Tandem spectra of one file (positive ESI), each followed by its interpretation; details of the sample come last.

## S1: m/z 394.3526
[55.055:6 C4H7+, 57.071:54 C4H9+, 67.055:9 C5H7+, 69.071:26 C5H9+, 71.086:51 C5H11+, 81.070:32 C6H9+, 83.086:25 C6H11+, 85.102:20 C6H13+, 88.022:8, 89.060:70, 93.070:7 C7H9+, 95.086:36 C7H11+, 97.101:17 C7H13+, 98.985:26, 105.070:6 C8H9+, 107.086:7 C8H11+, 109.101:25 C8H13+, 111.117:8 C8H15+, 121.101:11 C9H13+, 123.117:13 C9H15+, 133.086:42, 133.101:7 C10H13+, 135.117:9 C10H15+, 137.132:7 C10H17+, 147.117:18 C11H15+, 149.023:36, 149.132:12 C11H17+, 150.027:18, 155.010:100, 159.117:12 C12H15+, 161.132:18 C12H17+, 163.148:10 C12H19+, 173.132:8 C13H17+, 175.148:12 C13H19+, 195.123:24 C8H19O5+, 212.117:9]
What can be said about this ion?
Ion formula probably C21H48NO5+. This spectrum alone may not be enough to confirm it. Confidence 0.59. RT = 2299 s.
Possible structures for C21H44O5 [M+NH4]+ (probability): 0.33 2-[2-[2-(2-tridecoxyethoxy)ethoxy]ethoxy]ethanol, CCCCCCCCCCCCCOCCOCCOCCOCCO | 0.67 other

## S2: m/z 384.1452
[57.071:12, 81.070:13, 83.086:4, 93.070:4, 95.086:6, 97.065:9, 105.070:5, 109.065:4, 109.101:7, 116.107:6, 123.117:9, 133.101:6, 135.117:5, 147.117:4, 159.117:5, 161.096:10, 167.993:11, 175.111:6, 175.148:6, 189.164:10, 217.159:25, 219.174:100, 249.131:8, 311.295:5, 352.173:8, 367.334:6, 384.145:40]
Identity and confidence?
Fragments with one fitting formula: 161.096 C11H13O+, 159.117 C12H15+, 133.101 C10H13+, 123.117 C9H15+, 116.107 C6H14NO+, 109.101 C8H13+, 97.065 C6H9O+, 95.086 C7H11+, 81.070 C6H9+. Candidate ion formulas, none certain: C22H26NOS2+ 0.14. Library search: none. RT = 2298 s

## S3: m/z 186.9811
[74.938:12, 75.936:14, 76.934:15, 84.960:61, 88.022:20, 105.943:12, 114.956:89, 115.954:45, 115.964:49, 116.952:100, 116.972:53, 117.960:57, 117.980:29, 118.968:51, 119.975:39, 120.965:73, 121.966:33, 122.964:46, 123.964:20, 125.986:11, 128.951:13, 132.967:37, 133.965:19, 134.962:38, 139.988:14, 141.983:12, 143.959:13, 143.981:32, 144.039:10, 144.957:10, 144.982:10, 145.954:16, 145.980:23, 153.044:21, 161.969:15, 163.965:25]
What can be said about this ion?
Reads as inorganic or metal-containing ion. Confidence 0.80. RT = 2291 s

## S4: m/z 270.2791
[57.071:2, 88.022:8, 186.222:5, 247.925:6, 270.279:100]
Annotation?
Ion C17H36NO+, likely [M+H]+ of C17H35NO; structure open. RT = 2297 s

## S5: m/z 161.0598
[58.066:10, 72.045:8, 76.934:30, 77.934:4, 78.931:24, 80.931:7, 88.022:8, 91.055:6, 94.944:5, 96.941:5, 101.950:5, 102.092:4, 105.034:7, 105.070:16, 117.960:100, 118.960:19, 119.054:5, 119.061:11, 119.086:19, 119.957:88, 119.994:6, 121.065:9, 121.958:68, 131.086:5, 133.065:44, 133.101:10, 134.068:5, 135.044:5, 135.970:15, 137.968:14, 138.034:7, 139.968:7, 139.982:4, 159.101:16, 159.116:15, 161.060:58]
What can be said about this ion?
Ion formula probably C10H9O2+. Some main peaks are unassigned, so the spectrum may be mixed. RT = 2287 s

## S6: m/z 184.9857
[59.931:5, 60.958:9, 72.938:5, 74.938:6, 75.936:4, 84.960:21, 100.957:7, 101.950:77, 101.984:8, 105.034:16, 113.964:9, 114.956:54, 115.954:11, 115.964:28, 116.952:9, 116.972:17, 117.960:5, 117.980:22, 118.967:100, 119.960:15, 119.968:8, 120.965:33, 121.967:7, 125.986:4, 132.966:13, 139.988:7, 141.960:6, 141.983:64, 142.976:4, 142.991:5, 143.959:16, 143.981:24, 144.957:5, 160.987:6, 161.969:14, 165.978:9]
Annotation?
Reads as inorganic or metal-containing ion. Confidence 0.80. RT = 2285 s

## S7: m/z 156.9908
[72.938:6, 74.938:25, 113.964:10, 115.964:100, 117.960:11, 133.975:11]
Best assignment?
Reads as inorganic or metal-containing ion. Confidence 0.80. RT = 2296 s

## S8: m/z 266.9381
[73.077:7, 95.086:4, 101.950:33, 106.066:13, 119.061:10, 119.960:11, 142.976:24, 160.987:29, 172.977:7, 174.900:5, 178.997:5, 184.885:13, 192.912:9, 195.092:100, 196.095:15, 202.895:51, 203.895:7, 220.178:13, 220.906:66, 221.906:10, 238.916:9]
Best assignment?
Formula: undetermined. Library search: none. RT = 2304 s

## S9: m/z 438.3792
[57.070:6 C4H9+, 69.070:6 C5H9+, 71.086:5 C5H11+, 81.070:7 C6H9+, 89.060:100, 90.063:4, 95.086:7 C7H11+, 109.101:5 C8H13+, 133.086:67, 134.090:4, 151.096:4 C6H15O4+, 177.112:6, 195.123:4 C8H19O5+, 219.175:5 C15H23O+, 239.149:13 C10H23O6+]
Identity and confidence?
Ion C23H52NO6+, likely [M+NH4]+ of C23H48O6; structure open. Likely class: Organooxygen compounds. Confidence 0.87. RT = 2302 s.
Possible structures for C23H48O6 [M+NH4]+ (probability): 0.13 2-[2-[2-[2-(2-tridecoxyethoxy)ethoxy]ethoxy]ethoxy]ethanol, CCCCCCCCCCCCCOCCOCCOCCOCCOCCO | 0.08 CCCCCCCCCCCC(C)OCCOCCOCCOCCOCCO (in silico) | 0.03 CCCCCCCC(CCCCC)OCCOCCOCCOCCOCCO | 0.76 other

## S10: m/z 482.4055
[57.070:4 C4H9+, 71.086:4 C5H11+, 89.060:100, 133.086:55, 177.113:11, 219.174:14 C15H23O+, 283.175:4 C12H27O7+, 408.092:4]
What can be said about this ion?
Ion C25H56NO7+, likely [M+NH4]+ of C25H52O7; structure open. Likely class: Organooxygen compounds. Confidence 0.85. RT = 2289 s.
Possible structures for C25H52O7 [M+NH4]+ (probability): 0.14 CCCCCCCCCCCCCOCCOCCOCCOCCOCCOCCO | 0.08 CCCCCCCCCCCC(C)OCCOCCOCCOCCOCCOCCO (in silico) | 0.78 other

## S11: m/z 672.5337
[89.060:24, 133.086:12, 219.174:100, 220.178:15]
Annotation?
Fragments with one fitting formula: 133.086 C6H13O3+, 89.060 C4H9O2+. Often a marker: 89.060 (polyethylene glycol unit); isomers are possible. Formula: undetermined. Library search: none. RT = 2304 s

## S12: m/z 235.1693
[57.071:17 C4H9+, 83.930:1, 95.086:1 C7H11+, 104.071:1, 107.960:1, 109.959:1, 125.964:2, 154.967:3, 172.977:5, 173.012:1, 179.107:23 C11H15O2+, 180.110:3, 213.011:3, 219.138:1 C14H19O2+, 235.169:100 precursor]
Which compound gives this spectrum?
Composition C15H23O2+; not identified further. This scan alone may not settle the call. Confidence 0.98. RT = 2296 s.
Possible structures for C15H22O2 [M+H]+ (probability): 0.11 3,5-Ditert-butyl-4-hydroxybenzaldehyde, CC(C)(C)c1cc(C=O)cc(C(C)(C)C)c1O | 0.03 3,5-Di-tert-butylsalicylaldehyde, CC(C)(C)c1cc(C=O)c(O)c(C(C)(C)C)c1 | 0.86 other

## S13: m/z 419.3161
[57.071:72 C4H9+, 67.055:6 C5H7+, 69.070:10 C5H9+, 71.050:6 C4H7O+, 71.086:100 C5H11+, 72.090:6, 81.070:20 C6H9+, 83.086:11 C6H11+, 85.102:58 C6H13+, 89.060:20, 95.086:11 C7H11+, 97.101:7 C7H13+, 98.985:8, 99.958:5, 106.065:13, 107.086:7 C8H11+, 109.102:4 C8H13+, 119.086:4 C9H11+, 121.101:11 C9H13+, 123.117:12 C9H15+, 133.086:10, 147.116:19 C11H15+, 149.023:74 C8H5O3+, 149.095:5, 155.010:19, 171.118:5, 212.119:11, 212.139:5, 215.003:7, 233.932:4, 394.925:4]
What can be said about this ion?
Tentatively Diisononyl phthalate, CC(C)CCCCCCOC(=O)c1ccccc1C(=O)OCCCCCCC(C)C or a related isomer (C26H42O4, [M+H]+). Likely class: Benzene and substituted derivatives. Confidence 0.59. RT = 2302 s.
Possible structures for C26H42O4 [M+H]+ (probability): 0.59 Diisononyl phthalate, CC(C)CCCCCCOC(=O)c1ccccc1C(=O)OCCCCCCC(C)C | 0.04 Bis(3,5,5-trimethylhexyl) phthalate, CC(CCOC(=O)c1ccccc1C(=O)OCCC(C)CC(C)(C)C)CC(C)(C)C | 0.37 other

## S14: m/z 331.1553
[57.071:4 C4H9+, 84.960:15, 88.022:6, 94.066:30 C6H8N+, 95.086:5 C7H11+, 98.985:63, 116.053:4, 119.061:36 C7H7N2+, 137.071:8 C7H9N2O+, 166.986:4, 195.092:15 C13H11N2+, 212.118:100 C13H14N3+, 213.122:17, 238.097:17 C14H12N3O+, 285.901:4, 331.157:7 precursor]
What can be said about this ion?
Ion formula probably C20H19N4O+. Likely class: Benzene and substituted derivatives. Confidence 0.69. RT = 2301 s.
Possible structures for C20H18N4O [M+H]+ (probability): 0.34 1-(N,N'-diphenylcarbamimidoyl)-3-phenylurea, O=C(NC(=Nc1ccccc1)Nc1ccccc1)Nc1ccccc1 | 0.66 other

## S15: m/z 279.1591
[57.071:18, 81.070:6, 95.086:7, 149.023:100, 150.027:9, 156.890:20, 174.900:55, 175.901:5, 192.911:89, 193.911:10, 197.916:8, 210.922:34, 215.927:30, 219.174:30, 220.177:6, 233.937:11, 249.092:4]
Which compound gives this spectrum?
Ion C16H23O4+, likely [M+H]+ of C16H22O4; structure open. Some main peaks are unassigned, so the spectrum may be mixed. RT = 2304 s

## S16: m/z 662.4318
[89.060:4 C4H9O2+, 212.118:13, 219.174:100 C15H23O+, 220.177:17, 233.154:35 C15H21O2+, 234.157:6, 439.199:5, 444.263:27, 445.267:9, 495.266:11]
What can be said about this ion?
Ion formula probably C30H64NO14+. This spectrum alone may not be enough to confirm it. Confidence 0.73. RT = 2297 s.
Possible structures for C30H60O14 [M+NH4]+ (probability): 0.11 C=CCOCCOCCOCCOCCOCCOCCOCCOCCOCCOCCOCCOCCOCCOC | 0.89 other

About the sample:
Species: Nelumbo nucifera
Acquired on: Q Exactive
Study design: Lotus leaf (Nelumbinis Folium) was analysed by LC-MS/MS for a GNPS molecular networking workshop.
Method: Q Exactive
Material: leaf
Title: Workshop molecular network
Accession: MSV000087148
